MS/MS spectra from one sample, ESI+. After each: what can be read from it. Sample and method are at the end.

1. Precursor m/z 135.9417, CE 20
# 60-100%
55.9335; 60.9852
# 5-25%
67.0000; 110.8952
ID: Likely inorganic or metal-containing ion. tR 1799 s.

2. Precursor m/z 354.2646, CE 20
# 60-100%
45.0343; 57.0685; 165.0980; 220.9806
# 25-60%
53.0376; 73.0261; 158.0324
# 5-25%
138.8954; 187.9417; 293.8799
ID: By mass alone: 73.0261 C3H5O2+, 57.0685 C4H9+, 45.0343 C2H5O+. Ranked ion formulas (unconfirmed): C20H36NO4+, score 0.14. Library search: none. tR 1788 s.

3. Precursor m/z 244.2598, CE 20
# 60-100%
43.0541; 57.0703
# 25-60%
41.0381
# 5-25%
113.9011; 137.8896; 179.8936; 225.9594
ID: Tentative composition C15H34NO+. tR 1796 s.
Structure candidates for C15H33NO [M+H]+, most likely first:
  laurixamine, CCCCCCCCCCCCOCCCN: 0.18
  other: 0.82
Fragment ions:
  57.0703 = C4H9+
  43.0541 = C3H7+
  41.0381 = C3H5+

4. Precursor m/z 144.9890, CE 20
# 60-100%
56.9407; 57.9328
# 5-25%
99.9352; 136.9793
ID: Likely inorganic or metal-containing ion. tR 1774 s.

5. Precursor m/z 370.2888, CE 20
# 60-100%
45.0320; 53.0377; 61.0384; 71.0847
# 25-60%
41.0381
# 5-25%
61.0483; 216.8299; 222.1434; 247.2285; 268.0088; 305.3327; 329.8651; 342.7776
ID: Tentative composition C21H40NO4+. A better scan would help confirm this. tR 1769 s.
Fragment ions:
  71.0847 = C5H11+
  53.0377 = C4H5+
  45.0320 = C2H5O+
  41.0381 = C3H5+

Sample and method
Species: Homo sapiens
Mass spectrometer: Bruker TIMS tof MS
Preparation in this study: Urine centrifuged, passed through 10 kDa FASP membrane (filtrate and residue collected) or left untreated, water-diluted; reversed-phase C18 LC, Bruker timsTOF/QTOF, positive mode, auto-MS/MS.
Sample metadata: extract: FASP filtrate; material: urine; chromatography: Reversed phase; Bruker Intensity Solo 1.8 C18-2 (2.1 × 100 mm 1.8 μm 90 Å); sample source: Urine; factor: Metabolite peak Area
Data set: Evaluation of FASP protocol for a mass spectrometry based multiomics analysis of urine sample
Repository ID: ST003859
